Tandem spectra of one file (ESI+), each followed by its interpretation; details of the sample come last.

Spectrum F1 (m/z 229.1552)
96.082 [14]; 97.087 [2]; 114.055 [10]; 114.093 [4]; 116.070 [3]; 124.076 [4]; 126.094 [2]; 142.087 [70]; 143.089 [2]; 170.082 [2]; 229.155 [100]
[M]+ of C11H21N2O3; best candidate, uncertain: Tmap, CC(C(=O)N1CCCC1C(=O)[O-])[N+](C)(C)C. Elutes at 0.3 min.
Peaks: m/z 96.082 C6H10N+; m/z 114.055 C5H8NO2+; m/z 114.093 C6H12NO+; m/z 116.070 C5H10NO2+; m/z 124.076 C7H10NO+; m/z 142.087 C7H12NO2+ (C4H9NO lost); m/z 229.155 precursor
Candidates, with the chance of each: Tmap, CC(C(=O)N1CCCC1C(=O)[O-])[N+](C)(C)C as [M]+, p=0.69; C[N+](C)(C)CCC(=O)N1CCCC1C(=O)O as [M]+ (in silico), p=0.03; none of these, p=0.28

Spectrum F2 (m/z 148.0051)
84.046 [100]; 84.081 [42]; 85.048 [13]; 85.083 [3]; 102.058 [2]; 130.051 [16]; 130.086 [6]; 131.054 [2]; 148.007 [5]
[M+H-2H2O]+ of C4H9NO5S, probably Homocysteic acid, NC(CCS(=O)(=O)O)C(=O)O. Elutes at 0.3 min.
Peaks: m/z 84.046 C4H6NO+ (O2S lost); m/z 148.007 precursor
Candidates for C4H9NO5S [M+H-2H2O]+, with the chance of each: Homocysteic acid, NC(CCS(=O)(=O)O)C(=O)O, p=0.88; none of these, p=0.12

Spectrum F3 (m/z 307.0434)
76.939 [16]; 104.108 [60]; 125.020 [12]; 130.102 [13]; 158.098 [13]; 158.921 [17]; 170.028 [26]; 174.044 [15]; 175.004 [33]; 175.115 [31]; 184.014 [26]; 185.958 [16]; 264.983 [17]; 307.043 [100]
Losses from the precursor: C5H8O4 to 175.004. Low-mass fragments fit 104.108 C5H14NO+. Often a marker: 104.108 (choline); isomers are possible. Elutes at 0.3 min.

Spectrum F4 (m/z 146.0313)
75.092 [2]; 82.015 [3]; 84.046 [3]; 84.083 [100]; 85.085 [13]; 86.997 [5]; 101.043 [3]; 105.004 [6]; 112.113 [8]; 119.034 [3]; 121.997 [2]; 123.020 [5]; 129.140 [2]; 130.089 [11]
Unknown. Elutes at 0.2 min.

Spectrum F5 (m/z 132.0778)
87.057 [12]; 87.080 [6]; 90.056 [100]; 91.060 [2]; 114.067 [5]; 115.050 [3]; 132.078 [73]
[M+H]+ of C4H9N3O2; best candidate, uncertain: Creatine, CN(CC(=O)O)C(=N)N. This scan alone may not settle the call. Elutes at 0.3 min.
Peaks: m/z 87.057 C3H7N2O+ (CH3NO lost); m/z 90.056 C3H8NO2+ (CH2N2 lost); m/z 114.067 C4H8N3O+ (H2O lost); m/z 132.078 precursor
Candidates for C4H9N3O2 [M+H]+, with the chance of each: Creatine, CN(CC(=O)O)C(=N)N, p=0.57; none of these, p=0.43

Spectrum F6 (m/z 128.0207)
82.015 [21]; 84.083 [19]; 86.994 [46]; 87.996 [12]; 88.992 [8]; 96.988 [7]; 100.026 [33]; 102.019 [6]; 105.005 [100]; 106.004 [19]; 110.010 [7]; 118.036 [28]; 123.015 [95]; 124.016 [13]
Likely magnesium adduct ion: MgC3H6NO3+. This scan alone may not settle the call. Elutes at 0.2 min.

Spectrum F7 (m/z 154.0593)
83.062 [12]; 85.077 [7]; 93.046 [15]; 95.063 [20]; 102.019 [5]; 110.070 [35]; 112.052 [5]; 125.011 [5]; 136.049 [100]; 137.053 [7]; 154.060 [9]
Ion formula probably C4H9N3NaO2+. This scan alone may not settle the call. Elutes at 0.3 min.
Peaks: m/z 83.062 C4H7N2+ (H2NNaO2 lost); m/z 85.077 C4H9N2+ (NNaO2 lost); m/z 110.070 C3H9N3Na+ (CO2 lost); m/z 112.052 C4H6N3O+ (H3NaO lost); m/z 136.049 C4H7N3NaO+ (H2O lost); m/z 154.060 precursor
Candidates for C4H9N3O2 [M+Na]+, with the chance of each: Creatine, CN(CC(=O)O)C(=N)N, p=0.28; none of these, p=0.72

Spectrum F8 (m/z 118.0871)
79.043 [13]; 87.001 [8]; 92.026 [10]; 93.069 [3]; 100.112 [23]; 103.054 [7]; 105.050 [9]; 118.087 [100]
Ion formula probably C5H12NO2+. Elutes at 0.4 min.

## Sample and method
Species: Mus musculus
Instrument: maXis
Preparation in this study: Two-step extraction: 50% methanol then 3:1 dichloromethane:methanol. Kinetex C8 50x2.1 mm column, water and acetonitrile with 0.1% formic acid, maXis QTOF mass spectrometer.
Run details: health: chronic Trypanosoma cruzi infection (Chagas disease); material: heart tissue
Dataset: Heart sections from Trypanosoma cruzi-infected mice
